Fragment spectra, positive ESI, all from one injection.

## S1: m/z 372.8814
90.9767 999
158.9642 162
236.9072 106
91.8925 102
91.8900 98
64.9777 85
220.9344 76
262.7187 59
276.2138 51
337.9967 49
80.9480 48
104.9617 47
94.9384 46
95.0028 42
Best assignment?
Reads as inorganic or metal-containing ion. It comes off at 5.1 min.

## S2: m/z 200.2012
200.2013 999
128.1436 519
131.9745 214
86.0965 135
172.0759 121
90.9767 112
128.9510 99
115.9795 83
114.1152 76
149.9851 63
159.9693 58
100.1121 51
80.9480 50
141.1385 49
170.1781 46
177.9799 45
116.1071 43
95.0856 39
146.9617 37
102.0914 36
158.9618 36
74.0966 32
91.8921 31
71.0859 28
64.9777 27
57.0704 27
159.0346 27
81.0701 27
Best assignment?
Composition C12H26NO+; not identified further. This scan alone may not settle the call. It comes off at 5.2 min.

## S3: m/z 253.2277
253.2275 999 C15H29N2O+ precursor
210.2219 360 C14H28N+
154.1591 149 C10H20N+
155.1180 126 C8H15N2O+
211.2253 66
69.0702 64 C5H9+
83.0856 55 C6H11+
97.1012 54 C7H13+
212.2372 51
73.0399 51 C2H5N2O+
113.0709 51 C5H9N2O+
109.1013 47 C8H13+
95.0856 39 C7H11+
141.1024 37 C7H13N2O+
126.1279 33 C8H16N+
197.1653 29 C11H21N2O+
123.0808 28 C8H11O+
60.0448 25 C2H6NO+
81.0700 25 C6H9+
155.1621 25
70.0653 24 C4H8N+
55.0547 23 C4H7+
222.8905 22
57.0703 21 C4H9+
193.1961 19 C14H25+
131.0856 17 C10H11+
90.9768 17
80.9481 17
Annotation?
Tentative composition C15H29N2O+. It comes off at 5.2 min.

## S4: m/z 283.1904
195.1383 999 C12H19O2+
80.9480 303
135.0807 197 C9H11O+
149.1327 140 C11H17+
139.0756 139 C8H11O2+
151.1483 135 C11H19+
283.1900 135 C16H27O4+ precursor
109.1013 126 C8H13+
83.0856 100 C6H11+
167.1431 90 C11H19O+
90.9768 88
91.8919 88
196.1420 84
97.1013 82 C7H13+
57.0703 75 C4H9+
191.1432 75 C13H19O+
193.1594 62 C13H21O+
95.0856 58 C7H11+
87.0804 58 C5H11O+
216.9230 55
69.0703 53 C5H9+
237.1487 49 C14H21O3+
106.1112 44
89.0598 42
117.1271 40 C7H17O+
133.0863 39
106.1281 39
60.0448 37
Annotation?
C16H27O4+; most likely C16H26O4 as [M+H]+. No structure assigned. It comes off at 5.2 min.

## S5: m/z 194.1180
194.1180 999 C11H16NO2+ precursor
135.0442 532 C8H7O2+
58.0656 218 C3H8N+
135.1170 152 C10H15+
130.0171 122
89.0598 84
172.9775 61
149.9615 54
93.0699 42 C7H9+
136.0477 39
126.9723 35
131.9512 35
125.9644 34
107.0856 31 C8H11+
60.0448 31 C2H6NO+
112.0063 26
113.9636 24
131.9749 22
136.1205 22
167.0791 21
67.8960 21
85.9454 21
176.8134 18
91.8923 18
83.9301 17
118.0490 17
59.0691 16
What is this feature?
Tentative composition C11H16NO2+. It comes off at 5.2 min.
Chance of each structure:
- (3-carboxyphenyl)methyl-trimethylazanium, C[N+](C)(C)Cc1cccc(C(=O)O)c1 as [M]+ (0.34)
- (4-carboxyphenyl)methyl-trimethylazanium, C[N+](C)(C)Cc1ccc(C(=O)O)cc1 as [M]+ (0.12)
- 1,3-Benzodioxolylbutanamine, CCC(N)Cc1ccc2c(c1)OCO2 as [M+H]+ (0.05)
- none of these (0.49)

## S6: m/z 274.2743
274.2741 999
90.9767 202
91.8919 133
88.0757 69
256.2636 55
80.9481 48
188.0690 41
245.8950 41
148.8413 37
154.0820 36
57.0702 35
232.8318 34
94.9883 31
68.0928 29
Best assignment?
Composition C16H36NO2+; not identified further. It comes off at 5.2 min.

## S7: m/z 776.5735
59.0496 999 C3H7O+
89.0598 596 C4H9O2+
159.1380 410 C9H19O2+
103.0754 400 C5H11O2+
101.0962 217 C6H13O+
87.0805 192 C5H11O+
57.0704 186 C4H9+
145.1226 158 C8H17O2+
55.0547 144 C4H7+
147.1019 109 C7H15O3+
408.0168 97
83.0858 91 C6H11+
203.1647 89 C11H23O3+
60.0529 80
115.1117 79 C7H15O+
101.0599 79 C5H9O2+
471.1847 77
534.4954 76
502.5731 72
124.0425 70
157.9315 68
161.9846 67
312.8982 67
144.1326 64
208.7903 63
124.0856 60
60.9053 55
78.9527 55
What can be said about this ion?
C38H82NO14+; most likely C38H78O14 as [M+NH4]+. No structure assigned. It comes off at 5.3 min.

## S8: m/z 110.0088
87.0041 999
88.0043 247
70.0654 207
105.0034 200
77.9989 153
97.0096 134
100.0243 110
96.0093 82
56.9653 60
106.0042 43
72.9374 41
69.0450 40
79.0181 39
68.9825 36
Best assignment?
Reads as magnesium adduct ion (MgC3H4NO2+). It comes off at 5.3 min.

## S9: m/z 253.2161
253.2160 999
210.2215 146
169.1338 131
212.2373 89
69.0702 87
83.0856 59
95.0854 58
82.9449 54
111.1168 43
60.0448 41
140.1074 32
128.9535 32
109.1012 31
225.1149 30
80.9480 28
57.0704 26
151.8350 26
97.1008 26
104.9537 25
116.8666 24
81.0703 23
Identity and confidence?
Tentative composition C16H29O2+. Another ion of the same compound would help confirm this. It comes off at 5.3 min.

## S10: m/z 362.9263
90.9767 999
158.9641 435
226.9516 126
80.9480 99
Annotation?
Reads as salt cluster ion (C5H5O10Na6+). It comes off at 5.3 min.

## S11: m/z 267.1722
98.9842 999 H4O4P+
90.9767 144
183.0921 89
69.0702 78 C5H9+
83.0857 75 C6H11+
226.2533 63
57.0704 62 C4H9+
158.9641 51
80.9480 48
60.0449 44
109.1014 34
111.1174 33
97.1012 32
Which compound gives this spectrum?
Tentatively Tributyl phosphate, CCCCOP(=O)(OCCCC)OCCCC (C12H27O4P, [M+H]+). It comes off at 5.3 min.
Chance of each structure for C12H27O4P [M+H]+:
- Tributyl phosphate, CCCCOP(=O)(OCCCC)OCCCC (0.61)
- Triisobutyl phosphate, CC(C)COP(=O)(OCC(C)C)OCC(C)C (0.06)
- none of these (0.33)

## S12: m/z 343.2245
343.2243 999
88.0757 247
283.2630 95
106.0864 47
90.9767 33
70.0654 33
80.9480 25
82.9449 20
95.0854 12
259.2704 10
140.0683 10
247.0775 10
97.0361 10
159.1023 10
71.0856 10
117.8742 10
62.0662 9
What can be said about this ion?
Low-mass fragments fit 106.0864 C4H12NO2+, 88.0757 C4H10NO+, 70.0654 C4H8N+. Formula: undetermined. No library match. It comes off at 5.4 min.

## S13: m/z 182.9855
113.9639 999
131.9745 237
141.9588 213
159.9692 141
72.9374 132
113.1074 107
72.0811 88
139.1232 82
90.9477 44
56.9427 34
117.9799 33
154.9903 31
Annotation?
Reads as inorganic or metal-containing ion. It comes off at 5.4 min.

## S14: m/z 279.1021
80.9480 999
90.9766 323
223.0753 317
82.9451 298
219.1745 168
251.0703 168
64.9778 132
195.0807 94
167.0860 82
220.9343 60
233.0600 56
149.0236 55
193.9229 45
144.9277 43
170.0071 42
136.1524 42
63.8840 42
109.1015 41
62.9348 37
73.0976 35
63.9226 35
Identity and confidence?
Tentative composition C18H15O3+. This scan alone may not settle the call. Much of the strong signal is not assigned to this ion. It comes off at 5.4 min.

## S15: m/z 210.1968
139.1233 999 C8H15N2+
167.1544 822 C10H19N2+
168.0769 718
80.9481 450
146.0298 283
192.1026 224
151.0394 186
90.9769 175
150.0667 161
72.0812 160 C4H10N+
88.9528 143
100.1123 140 C6H14N+
98.0968 130 C6H12N+
141.1389 118 C8H17N2+
96.0809 94 C6H10N+
70.0656 85 C4H8N+
125.1078 79 C7H13N2+
60.0813 76 C3H10N+
164.0407 75
118.0348 74
111.0919 72 C6H11N2+
98.9843 71
64.0163 68
124.1126 63 C8H14N+
170.0595 59
131.9661 57
82.9454 53
109.1134 52
Annotation?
Tentative composition C12H24N3+. It comes off at 5.4 min.

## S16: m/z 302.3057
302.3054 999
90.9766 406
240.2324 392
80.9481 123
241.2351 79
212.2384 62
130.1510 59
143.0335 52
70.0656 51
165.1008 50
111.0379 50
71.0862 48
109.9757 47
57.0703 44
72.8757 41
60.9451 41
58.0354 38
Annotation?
Composition C18H40NO2+; not identified further. It comes off at 5.5 min.

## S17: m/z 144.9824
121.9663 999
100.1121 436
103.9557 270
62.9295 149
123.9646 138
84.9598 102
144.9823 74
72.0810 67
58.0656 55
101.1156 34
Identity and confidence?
Reads as inorganic or metal-containing ion. It comes off at 5.5 min.

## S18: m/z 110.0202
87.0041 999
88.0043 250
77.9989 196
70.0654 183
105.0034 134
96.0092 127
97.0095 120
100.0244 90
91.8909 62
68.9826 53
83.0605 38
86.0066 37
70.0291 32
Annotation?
Reads as magnesium adduct ion (MgC2H4N3O+). It comes off at 5.5 min.

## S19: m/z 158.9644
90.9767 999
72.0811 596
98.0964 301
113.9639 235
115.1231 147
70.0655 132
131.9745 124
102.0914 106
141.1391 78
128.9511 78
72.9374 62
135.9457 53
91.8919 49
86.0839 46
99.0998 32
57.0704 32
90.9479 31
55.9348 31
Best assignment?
Reads as inorganic or metal-containing ion. This scan alone may not settle the call. It comes off at 5.5 min.

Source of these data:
Species: Homo sapiens
Mass spectrometer: Q Exactive
Sample metadata: material: serum
Project: U19 T1000 Serum Untargeted Metabolomics
Tags: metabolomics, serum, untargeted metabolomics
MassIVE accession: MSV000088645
